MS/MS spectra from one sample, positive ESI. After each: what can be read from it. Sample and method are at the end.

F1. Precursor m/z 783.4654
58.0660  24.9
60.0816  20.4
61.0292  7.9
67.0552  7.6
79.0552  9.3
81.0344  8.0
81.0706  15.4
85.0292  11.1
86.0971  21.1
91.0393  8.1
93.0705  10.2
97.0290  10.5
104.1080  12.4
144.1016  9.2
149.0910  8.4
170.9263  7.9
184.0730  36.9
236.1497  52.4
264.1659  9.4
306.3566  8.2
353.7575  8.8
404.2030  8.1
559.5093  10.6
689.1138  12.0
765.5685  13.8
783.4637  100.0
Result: By mass alone: 97.0290 C5H5O2+, 93.0705 C7H9+, 91.0393 C3H7O3+, 86.0971 C5H12N+, 81.0706 C6H9+. Formula: undetermined. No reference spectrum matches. Collision energy 27.5.

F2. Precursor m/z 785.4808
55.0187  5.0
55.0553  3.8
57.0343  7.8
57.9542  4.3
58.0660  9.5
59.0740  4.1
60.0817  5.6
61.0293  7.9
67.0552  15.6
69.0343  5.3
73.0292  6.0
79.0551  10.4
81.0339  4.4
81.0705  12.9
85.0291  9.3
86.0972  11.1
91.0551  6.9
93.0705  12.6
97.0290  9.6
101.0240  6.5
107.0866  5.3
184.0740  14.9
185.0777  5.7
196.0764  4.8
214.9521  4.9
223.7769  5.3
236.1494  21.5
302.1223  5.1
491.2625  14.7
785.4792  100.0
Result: By mass alone: 101.0240 C4H5O3+, 97.0290 C5H5O2+, 93.0705 C7H9+, 86.0972 C5H12N+, 85.0291 C4H5O2+, 81.0705 C6H9+, 81.0339 C5H5O+. Formula: undetermined. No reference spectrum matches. Collision energy 27.5.

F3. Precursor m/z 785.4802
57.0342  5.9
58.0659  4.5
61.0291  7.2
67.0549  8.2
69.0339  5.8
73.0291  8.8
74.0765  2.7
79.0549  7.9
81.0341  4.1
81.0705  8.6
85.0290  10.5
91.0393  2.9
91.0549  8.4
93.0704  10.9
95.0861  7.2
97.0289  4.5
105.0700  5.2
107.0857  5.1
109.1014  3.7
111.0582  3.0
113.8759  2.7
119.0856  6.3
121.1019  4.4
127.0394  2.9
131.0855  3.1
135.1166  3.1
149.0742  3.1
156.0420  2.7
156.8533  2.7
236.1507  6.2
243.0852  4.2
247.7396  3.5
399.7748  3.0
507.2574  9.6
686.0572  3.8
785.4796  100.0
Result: By mass alone: 131.0855 C10H11+, 127.0394 C6H7O3+, 121.1019 C9H13+, 119.0856 C9H11+, 109.1014 C8H13+, 107.0857 C8H11+, 105.0700 C8H9+, 97.0289 C5H5O2+, 95.0861 C7H11+, 93.0704 C7H9+, 91.0549 C7H7+, 91.0393 C3H7O3+, 85.0290 C4H5O2+, 81.0705 C6H9+, 81.0341 C5H5O+, 79.0549 C6H7+, 73.0291 C3H5O2+, 69.0339 C4H5O+, 67.0549 C5H7+. Formula: undetermined. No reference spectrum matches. Collision energy 27.5.

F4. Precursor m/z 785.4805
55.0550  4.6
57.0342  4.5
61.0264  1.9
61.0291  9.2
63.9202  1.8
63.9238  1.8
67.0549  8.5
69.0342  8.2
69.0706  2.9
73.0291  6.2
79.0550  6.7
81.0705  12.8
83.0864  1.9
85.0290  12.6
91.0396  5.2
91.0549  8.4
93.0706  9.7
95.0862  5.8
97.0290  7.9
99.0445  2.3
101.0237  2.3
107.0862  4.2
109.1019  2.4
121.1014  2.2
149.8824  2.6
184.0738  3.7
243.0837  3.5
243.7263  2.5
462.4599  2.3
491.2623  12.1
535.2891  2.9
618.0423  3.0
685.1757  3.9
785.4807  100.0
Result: By mass alone: 121.1014 C9H13+, 109.1019 C8H13+, 107.0862 C8H11+, 101.0237 C4H5O3+, 99.0445 C5H7O2+, 97.0290 C5H5O2+, 95.0862 C7H11+, 93.0706 C7H9+, 91.0549 C7H7+, 91.0396 C3H7O3+, 85.0290 C4H5O2+, 81.0705 C6H9+, 73.0291 C3H5O2+, 67.0549 C5H7+. Formula: undetermined. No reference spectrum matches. Collision energy 27.5.

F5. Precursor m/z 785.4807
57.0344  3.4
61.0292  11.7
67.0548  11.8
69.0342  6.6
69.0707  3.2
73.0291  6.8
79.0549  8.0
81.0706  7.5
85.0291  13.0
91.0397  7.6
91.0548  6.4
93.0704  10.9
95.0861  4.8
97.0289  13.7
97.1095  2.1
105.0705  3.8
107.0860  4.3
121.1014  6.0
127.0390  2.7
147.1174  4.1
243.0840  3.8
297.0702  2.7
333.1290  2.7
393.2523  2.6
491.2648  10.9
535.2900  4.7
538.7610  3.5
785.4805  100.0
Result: By mass alone: 147.1174 C11H15+, 127.0390 C6H7O3+, 121.1014 C9H13+, 107.0860 C8H11+, 105.0705 C8H9+, 97.0289 C5H5O2+, 95.0861 C7H11+, 93.0704 C7H9+, 91.0548 C7H7+, 91.0397 C3H7O3+, 85.0291 C4H5O2+, 81.0706 C6H9+, 79.0549 C6H7+, 69.0342 C4H5O+, 67.0548 C5H7+. Formula: undetermined. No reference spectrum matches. Collision energy 27.5.

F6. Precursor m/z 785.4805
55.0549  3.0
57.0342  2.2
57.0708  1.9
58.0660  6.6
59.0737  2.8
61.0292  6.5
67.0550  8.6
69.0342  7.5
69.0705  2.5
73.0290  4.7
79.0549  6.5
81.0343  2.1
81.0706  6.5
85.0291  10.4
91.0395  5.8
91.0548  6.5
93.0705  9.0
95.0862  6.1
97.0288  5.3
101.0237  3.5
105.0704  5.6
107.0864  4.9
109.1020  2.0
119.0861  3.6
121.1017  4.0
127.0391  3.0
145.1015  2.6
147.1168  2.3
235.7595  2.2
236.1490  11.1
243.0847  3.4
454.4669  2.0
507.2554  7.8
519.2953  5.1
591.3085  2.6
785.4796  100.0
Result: By mass alone: 147.1168 C11H15+, 145.1015 C11H13+, 127.0391 C6H7O3+, 121.1017 C9H13+, 119.0861 C9H11+, 109.1020 C8H13+, 105.0704 C8H9+, 101.0237 C4H5O3+, 97.0288 C5H5O2+, 95.0862 C7H11+, 93.0705 C7H9+, 91.0548 C7H7+, 91.0395 C3H7O3+, 85.0291 C4H5O2+, 81.0706 C6H9+, 79.0549 C6H7+, 73.0290 C3H5O2+, 69.0705 C5H9+, 69.0342 C4H5O+. Formula: undetermined. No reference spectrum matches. Collision energy 27.5.

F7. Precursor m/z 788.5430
59.0618  11.5
62.9960  12.7
72.0817  16.3 C4H10N+
86.0969  14.5 C5H12N+
96.9781  13.6
105.0698  14.4 C8H9+
116.8672  16.5
125.0000  15.4 C2H6O4P+
184.0737  51.0 C5H15NO4P+
290.7487  16.6
344.9411  21.0
452.7872  19.1
471.2513  21.3 C24H40O7P+
606.3514  24.6
647.6154  18.0
701.4753  100.0 C38H70O9P+ loss of C4H9NO
729.4676  43.8
Result: Tentative composition C42H79NO10P+. Likely class: Glycerophospholipids. Collision energy 27.5.

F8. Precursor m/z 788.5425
60.0816  9.7 C3H10N+
71.0736  5.0
86.0970  42.8 C5H12N+
98.9846  4.0 H4O4P+
104.1075  3.7
124.9999  22.8 C2H6O4P+
184.0733  100.0 C5H15NO4P+
Result: Probably PS 36:2, C42H78NO10P, as [M+H]+. Collision energy 27.5.

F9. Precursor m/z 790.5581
60.0815  9.1 C3H10N+
71.0738  5.9
86.0970  43.5 C5H12N+
125.0000  20.4 C2H6O4P+
184.0734  100.0 C5H15NO4P+
Result: Tentatively the lipid PC 34:2;O2 (C42H80NO10P, [M+H]+). Collision energy 27.5.

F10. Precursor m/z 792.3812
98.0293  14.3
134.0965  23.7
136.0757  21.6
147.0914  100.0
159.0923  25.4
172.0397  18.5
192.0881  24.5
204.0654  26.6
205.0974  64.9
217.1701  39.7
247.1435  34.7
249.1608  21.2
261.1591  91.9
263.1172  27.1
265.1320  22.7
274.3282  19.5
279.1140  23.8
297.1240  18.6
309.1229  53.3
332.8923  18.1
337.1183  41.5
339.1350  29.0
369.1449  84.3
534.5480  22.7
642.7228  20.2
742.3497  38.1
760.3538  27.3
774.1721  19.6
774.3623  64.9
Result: By mass alone: 159.0923 C10H11N2+, 136.0757 C8H10NO+, 134.0965 C9H12N+. Formula: undetermined. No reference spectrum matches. Collision energy 27.5.

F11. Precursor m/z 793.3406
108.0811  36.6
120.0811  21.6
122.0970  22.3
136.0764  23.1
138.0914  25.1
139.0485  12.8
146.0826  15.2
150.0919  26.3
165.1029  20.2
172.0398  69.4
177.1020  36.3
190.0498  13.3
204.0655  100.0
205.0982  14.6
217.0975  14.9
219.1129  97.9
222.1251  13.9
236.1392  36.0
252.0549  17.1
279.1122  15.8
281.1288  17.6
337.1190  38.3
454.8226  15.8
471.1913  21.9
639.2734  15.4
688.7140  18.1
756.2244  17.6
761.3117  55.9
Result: By mass alone: 165.1029 C9H13N2O+, 150.0919 C9H12NO+, 138.0914 C8H12NO+, 136.0764 C8H10NO+, 122.0970 C8H12N+, 120.0811 C8H10N+, 108.0811 C7H10N+. Formula: undetermined. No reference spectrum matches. Collision energy 27.5.

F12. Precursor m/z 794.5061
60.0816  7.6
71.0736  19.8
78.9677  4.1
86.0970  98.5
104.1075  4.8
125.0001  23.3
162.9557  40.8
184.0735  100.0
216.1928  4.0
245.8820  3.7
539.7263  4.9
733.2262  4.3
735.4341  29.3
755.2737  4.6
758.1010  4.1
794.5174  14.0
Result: Mass differences fit C3H9N to 735.4341. By mass alone: 86.0970 C5H12N+. Formula: undetermined. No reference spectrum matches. Collision energy 27.5.

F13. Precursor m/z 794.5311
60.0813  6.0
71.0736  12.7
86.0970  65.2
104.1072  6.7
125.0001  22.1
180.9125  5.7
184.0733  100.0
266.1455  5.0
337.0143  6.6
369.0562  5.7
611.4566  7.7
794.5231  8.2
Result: By mass alone: 104.1072 C5H14NO+, 86.0970 C5H12N+, 60.0813 C3H10N+. Formula: undetermined. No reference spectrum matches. Collision energy 27.5.

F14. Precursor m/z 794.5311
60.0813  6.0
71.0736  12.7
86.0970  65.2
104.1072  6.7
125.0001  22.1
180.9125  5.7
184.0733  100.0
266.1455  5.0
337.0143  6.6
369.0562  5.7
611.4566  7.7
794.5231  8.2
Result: By mass alone: 104.1072 C5H14NO+, 86.0970 C5H12N+, 60.0813 C3H10N+. Formula: undetermined. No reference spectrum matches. Collision energy 27.5.

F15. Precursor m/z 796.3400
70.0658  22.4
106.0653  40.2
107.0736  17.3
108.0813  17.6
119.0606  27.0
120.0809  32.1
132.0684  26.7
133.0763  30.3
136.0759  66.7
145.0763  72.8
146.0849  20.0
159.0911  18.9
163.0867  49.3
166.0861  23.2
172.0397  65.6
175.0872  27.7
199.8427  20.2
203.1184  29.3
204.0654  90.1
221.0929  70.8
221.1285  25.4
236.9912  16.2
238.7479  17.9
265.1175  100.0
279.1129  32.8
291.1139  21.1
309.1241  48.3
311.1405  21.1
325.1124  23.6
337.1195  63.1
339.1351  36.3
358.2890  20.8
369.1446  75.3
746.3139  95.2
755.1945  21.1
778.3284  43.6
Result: By mass alone: 163.0867 C9H11N2O+, 145.0763 C9H9N2+, 136.0759 C8H10NO+, 133.0763 C8H9N2+, 120.0809 C8H10N+, 119.0606 C7H7N2+, 108.0813 C7H10N+, 106.0653 C7H8N+, 70.0658 C4H8N+. Formula: undetermined. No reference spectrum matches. Collision energy 27.5.

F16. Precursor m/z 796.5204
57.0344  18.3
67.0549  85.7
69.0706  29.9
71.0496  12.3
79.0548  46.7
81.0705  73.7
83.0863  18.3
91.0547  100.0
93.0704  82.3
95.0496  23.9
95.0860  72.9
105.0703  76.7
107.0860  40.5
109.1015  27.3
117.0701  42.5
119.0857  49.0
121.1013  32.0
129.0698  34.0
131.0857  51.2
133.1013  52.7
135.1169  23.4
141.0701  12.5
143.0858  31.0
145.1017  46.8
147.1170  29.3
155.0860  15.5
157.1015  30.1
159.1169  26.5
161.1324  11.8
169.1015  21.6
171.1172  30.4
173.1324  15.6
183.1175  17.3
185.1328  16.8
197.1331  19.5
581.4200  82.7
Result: By mass alone: 173.1324 C13H17+, 171.1172 C13H15+, 169.1015 C13H13+, 159.1169 C12H15+, 157.1015 C12H13+, 155.0860 C12H11+, 147.1170 C11H15+, 145.1017 C11H13+, 143.0858 C11H11+, 141.0701 C11H9+, 135.1169 C10H15+, 133.1013 C10H13+, 131.0857 C10H11+, 129.0698 C10H9+, 121.1013 C9H13+, 119.0857 C9H11+, 117.0701 C9H9+, 109.1015 C8H13+, 107.0860 C8H11+, 105.0703 C8H9+, 95.0860 C7H11+, 95.0496 C6H7O+, 93.0704 C7H9+, 91.0547 C7H7+, 83.0863 C6H11+, 81.0705 C6H9+, 79.0548 C6H7+, 71.0496 C4H7O+, 69.0706 C5H9+. Formula: undetermined. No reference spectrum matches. Collision energy 27.5.

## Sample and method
Species named by the depositors: Marchantia polymorpha
Mass spectrometer: Q Exactive
Study: Reference metabolome of Marchantia polymorpha, several tissues, redundant spectra removed
